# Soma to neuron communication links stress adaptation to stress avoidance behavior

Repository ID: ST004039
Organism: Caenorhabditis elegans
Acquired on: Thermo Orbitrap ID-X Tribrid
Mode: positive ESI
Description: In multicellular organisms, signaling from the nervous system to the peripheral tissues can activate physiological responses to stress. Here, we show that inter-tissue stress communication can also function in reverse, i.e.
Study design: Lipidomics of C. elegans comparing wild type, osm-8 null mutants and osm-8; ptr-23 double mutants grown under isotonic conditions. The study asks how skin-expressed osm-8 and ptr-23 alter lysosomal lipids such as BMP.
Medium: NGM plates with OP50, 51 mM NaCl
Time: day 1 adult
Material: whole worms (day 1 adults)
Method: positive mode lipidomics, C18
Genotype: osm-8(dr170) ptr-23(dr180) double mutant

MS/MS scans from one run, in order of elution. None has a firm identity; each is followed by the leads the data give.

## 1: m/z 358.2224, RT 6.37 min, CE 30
74.763;33 / 88.112;100 <C5H14N+> / 101.140;34 / 165.468;32
Interpretation: Ion formula probably C18H32NO6+. Another ion of the same compound would help confirm this. Confidence 0.74. The spectrum may be mixed.

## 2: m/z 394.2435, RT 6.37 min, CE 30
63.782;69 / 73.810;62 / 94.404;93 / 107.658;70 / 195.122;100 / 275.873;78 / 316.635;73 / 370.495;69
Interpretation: Ion formula probably C18H36NO8+. Another ion of the same compound would help confirm this. Much of the strong signal is not assigned to this ion.

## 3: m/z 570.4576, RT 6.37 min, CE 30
89.060;84 <C4H9O2+> / 133.086;100 <C6H13O3+> / 176.009;31 / 177.112;28 <C8H17O4+> / 221.137;23 <C10H21O5+> / 232.756;28 / 484.784;27
Interpretation: Ion C29H64NO9+, likely [M+NH4]+ of C29H60O9; structure open. Class: Organooxygen compounds. Confidence 0.89.
Candidates for C29H60O9 [M+NH4]+, with the chance of each: CCCCCCCCCCCCCOCCOCCOCCOCCOCCOCCOCCOCCO, p=30% | CC(C)CCCCCCCCCCOCCOCCOCCOCCOCCOCCOCCOCCO, p=5% | CCCCCCCCCCCCOCC(C)OCCOCCOCCOCCOCCOCCOCCO, p=4% | not listed, p=61%

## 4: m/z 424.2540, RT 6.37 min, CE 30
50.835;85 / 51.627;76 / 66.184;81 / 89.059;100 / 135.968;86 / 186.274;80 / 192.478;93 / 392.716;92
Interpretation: Ion formula probably C19H38NO9+. Another ion of the same compound would help confirm this. Much of the strong signal is not assigned to this ion. The spectrum may be mixed.

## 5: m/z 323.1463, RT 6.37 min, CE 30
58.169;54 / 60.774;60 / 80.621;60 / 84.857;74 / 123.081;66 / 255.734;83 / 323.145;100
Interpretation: Ion formula C15H24NaO6+; adduct and structure open. Another ion of the same compound would help confirm this. Much of the strong signal is not assigned to this ion. The spectrum may be mixed.

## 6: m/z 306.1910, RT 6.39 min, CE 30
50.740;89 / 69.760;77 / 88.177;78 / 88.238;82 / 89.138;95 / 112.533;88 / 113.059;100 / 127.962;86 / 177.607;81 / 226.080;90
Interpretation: Ion formula C14H28NO6+; adduct and structure open. A better scan would help confirm this. Much of the strong signal is not assigned to this ion.

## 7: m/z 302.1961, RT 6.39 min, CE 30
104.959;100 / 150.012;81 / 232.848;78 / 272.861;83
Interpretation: Ion formula probably C15H28NO5+. Much of the strong signal is not assigned to this ion.

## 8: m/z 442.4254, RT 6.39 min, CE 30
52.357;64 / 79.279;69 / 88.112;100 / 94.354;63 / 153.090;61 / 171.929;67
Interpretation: Ion formula C27H56NO3+; adduct and structure open. Much of the strong signal is not assigned to this ion. The spectrum may be mixed.

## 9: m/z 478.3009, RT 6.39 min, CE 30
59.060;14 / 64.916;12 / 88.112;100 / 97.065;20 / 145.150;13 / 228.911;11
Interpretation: By mass alone: 97.065 C6H9O+, 88.112 C5H14N+, 59.060 C2H7N2+. The spectrum may be mixed.

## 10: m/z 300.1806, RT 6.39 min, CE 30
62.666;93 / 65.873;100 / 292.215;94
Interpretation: Ion formula probably C15H26NO5+. A better scan would help confirm this. Much of the strong signal is not assigned to this ion.

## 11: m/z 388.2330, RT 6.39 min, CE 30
74.096;20 <C4H12N+> / 79.942;18 / 88.112;100 <C5H14N+> / 114.146;17 / 123.079;17 <C8H11O+> / 124.879;18 / 205.007;17
Interpretation: Ion formula probably C19H34NO7+. Another ion of the same compound would help confirm this. Confidence 0.86. The spectrum may be mixed.

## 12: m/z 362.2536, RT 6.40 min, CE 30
88.112;75 <C5H14N+> / 99.044;100 <C5H7O2+> / 101.060;86 <C5H9O2+> / 113.059;79 <C6H9O2+>
Interpretation: Ion formula probably C18H36NO6+. Confidence 0.60. The spectrum may be mixed.

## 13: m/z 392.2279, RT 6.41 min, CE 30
57.070;10 <C4H9+> / 71.086;12 <C5H11+> / 88.112;13 <C5H14N+> / 97.065;6 <C6H9O+> / 113.060;7 <C6H9O2+> / 123.080;5 <C8H11O+> / 149.023;100 <C8H5O3+> / 150.027;33 / 150.953;4 / 167.034;15 <C8H7O4+> / 168.036;5 / 309.379;4 / 321.909;4
Interpretation: Ion formula probably C18H34NO8+. Another ion of the same compound would help confirm this. Confidence 0.72. The spectrum may be mixed.

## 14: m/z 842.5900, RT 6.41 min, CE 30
125.000;3 / 184.073;100 <C5H15NO4P+> / 754.506;3
Interpretation: A weak lead: PC 38:4;O2, C46H84NO10P, [M+H]+. Confidence 0.52.

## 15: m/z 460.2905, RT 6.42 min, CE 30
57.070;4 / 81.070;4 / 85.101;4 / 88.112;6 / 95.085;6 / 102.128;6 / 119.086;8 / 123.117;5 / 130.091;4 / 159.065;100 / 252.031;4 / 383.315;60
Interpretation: By mass alone: 159.065 C7H11O4+, 123.117 C9H15+, 119.086 C9H11+, 102.128 C6H16N+, 95.085 C7H11+, 88.112 C5H14N+. The spectrum may be mixed.

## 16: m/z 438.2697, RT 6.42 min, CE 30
66.065;53 / 89.060;95 <C4H9O2+> / 117.069;60 <C9H9+> / 133.085;100 <C6H13O3+> / 239.149;100 <C10H23O6+> / 294.932;61 / 338.671;71
Interpretation: Ion formula probably C20H40NO9+. Another ion of the same compound would help confirm this. Confidence 0.54. The spectrum may be mixed.

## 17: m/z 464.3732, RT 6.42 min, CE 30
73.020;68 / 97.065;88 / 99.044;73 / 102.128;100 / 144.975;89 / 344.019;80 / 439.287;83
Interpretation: Ion formula probably C28H50NO4+. A better scan would help confirm this. Much of the strong signal is not assigned to this ion. The spectrum may be mixed.

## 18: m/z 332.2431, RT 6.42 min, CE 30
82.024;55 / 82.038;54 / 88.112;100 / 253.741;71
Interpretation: Ion formula probably C17H34NO5+. Much of the strong signal is not assigned to this ion. The spectrum may be mixed.

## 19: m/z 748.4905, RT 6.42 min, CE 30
101.813;15 / 184.073;100 <C5H15NO4P+> / 186.125;15
Interpretation: A weak lead: PC 34:7, C42H70NO8P, [M+H]+. A better scan would help confirm this. Confidence 0.67.
